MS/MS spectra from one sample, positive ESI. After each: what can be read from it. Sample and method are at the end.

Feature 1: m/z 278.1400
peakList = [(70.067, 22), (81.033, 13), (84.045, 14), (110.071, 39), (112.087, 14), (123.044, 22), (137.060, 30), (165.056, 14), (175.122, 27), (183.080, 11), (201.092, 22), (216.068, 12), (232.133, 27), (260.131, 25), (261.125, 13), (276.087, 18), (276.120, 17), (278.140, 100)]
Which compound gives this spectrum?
Small ions: 110.071 C5H8N3+, 84.045 C4H6NO+. Possible markers: 110.071 (histidine immonium), 84.045 (glutamate or glutamine fragment). No formula scored well. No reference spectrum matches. Observed at 0.8 min.

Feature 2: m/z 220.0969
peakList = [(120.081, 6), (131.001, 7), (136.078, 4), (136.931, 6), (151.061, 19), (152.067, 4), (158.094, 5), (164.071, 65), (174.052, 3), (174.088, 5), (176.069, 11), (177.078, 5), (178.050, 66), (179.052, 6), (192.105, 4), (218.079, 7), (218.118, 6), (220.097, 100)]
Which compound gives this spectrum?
Best ion formula, uncertain: C12H14NO3+. The call may need more than this one scan. Observed at 1.8 min.
Peak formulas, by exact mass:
m/z 220.097 precursor
m/z 178.050 C9H8NO3+
m/z 164.071 C9H10NO2+
m/z 120.081 C8H10N+

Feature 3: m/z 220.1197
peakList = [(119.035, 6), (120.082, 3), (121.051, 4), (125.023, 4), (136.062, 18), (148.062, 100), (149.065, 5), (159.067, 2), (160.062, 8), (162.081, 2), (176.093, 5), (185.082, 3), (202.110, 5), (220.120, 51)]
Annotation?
[M+H]+ of C10H13N5O; best candidate, uncertain: Zeatin, CC(=CCNc1nc[nH]c2ncnc1-2)CO. Likely class: Imidazopyrimidines. Observed at 0.4 min.
Structure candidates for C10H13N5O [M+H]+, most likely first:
57% Zeatin, CC(=CCNc1nc[nH]c2ncnc1-2)CO
9% 3-ethyl-1-(7H-purin-6-yl)azetidin-3-ol, CCC1(O)CN(c2ncnc3nc[nH]c23)C1
34% other
Peak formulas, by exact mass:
m/z 220.120 precursor
m/z 202.110 C10H12N5+
m/z 176.093 C8H10N5+
m/z 160.062 C7H6N5+
m/z 148.062 C6H6N5+
m/z 136.062 C5H6N5+
m/z 119.035 C5H3N4+

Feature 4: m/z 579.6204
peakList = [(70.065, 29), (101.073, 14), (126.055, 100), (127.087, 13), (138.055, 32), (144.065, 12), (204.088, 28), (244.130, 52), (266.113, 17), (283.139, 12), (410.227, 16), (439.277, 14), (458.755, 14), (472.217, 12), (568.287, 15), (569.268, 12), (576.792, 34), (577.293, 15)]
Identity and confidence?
Small ions: 144.065 C6H10NO3+, 138.055 C7H8NO2+, 126.055 C6H8NO2+, 70.065 C4H8N+. Possible markers: 70.065 (proline immonium). No formula scored well. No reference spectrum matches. Observed at 2.3 min.

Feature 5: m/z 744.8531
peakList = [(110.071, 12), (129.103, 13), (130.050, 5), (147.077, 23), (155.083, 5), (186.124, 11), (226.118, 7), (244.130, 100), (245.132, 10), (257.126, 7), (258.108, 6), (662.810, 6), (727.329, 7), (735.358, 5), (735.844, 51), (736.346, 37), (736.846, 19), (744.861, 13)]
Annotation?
Small ions: 130.050 C5H8NO3+, 129.103 C6H13N2O+, 110.071 C5H8N3+. No formula scored well. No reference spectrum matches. Observed at 2.4 min.

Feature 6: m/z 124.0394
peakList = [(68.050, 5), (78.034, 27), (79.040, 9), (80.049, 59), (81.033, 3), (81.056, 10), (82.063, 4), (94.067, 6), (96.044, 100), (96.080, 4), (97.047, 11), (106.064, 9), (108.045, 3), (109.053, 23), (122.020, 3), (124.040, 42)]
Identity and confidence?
Best ion formula, uncertain: C6H6NO2+. Another ion of the same compound would help confirm this. Observed at 0.3 min.
Peak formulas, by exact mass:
m/z 124.040 precursor
m/z 96.044 C5H6NO+
m/z 80.049 C5H6N+
m/z 78.034 C5H4N+
m/z 68.050 C4H6N+

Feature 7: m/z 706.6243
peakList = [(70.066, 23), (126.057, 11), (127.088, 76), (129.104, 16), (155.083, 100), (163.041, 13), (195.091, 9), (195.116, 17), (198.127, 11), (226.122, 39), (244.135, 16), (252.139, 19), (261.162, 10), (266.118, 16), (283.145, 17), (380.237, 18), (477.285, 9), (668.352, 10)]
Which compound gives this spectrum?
Small ions: 70.066 C4H8N+. Possible markers: 70.066 (proline immonium). No formula scored well. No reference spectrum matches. Observed at 2.7 min.

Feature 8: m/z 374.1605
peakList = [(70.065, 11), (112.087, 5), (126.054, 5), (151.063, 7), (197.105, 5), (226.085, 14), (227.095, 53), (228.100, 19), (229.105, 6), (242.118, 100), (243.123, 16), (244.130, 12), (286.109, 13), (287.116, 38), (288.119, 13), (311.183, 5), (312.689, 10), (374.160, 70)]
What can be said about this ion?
Best ion formula, uncertain: C20H24NO6+. Observed at 1.0 min.
Peak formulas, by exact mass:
m/z 374.160 precursor
m/z 287.116 C16H17NO4+•
m/z 242.118 C15H16NO2+
m/z 227.095 C14H13NO2+•
m/z 226.085 C14H12NO2+
m/z 70.065 C4H8N+

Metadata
Source: Homo sapiens
MS platform: maXis
Material: saliva
Extract: methanol
Time: time point 4
Title: SEED - Saliva Metabolomics
Accession: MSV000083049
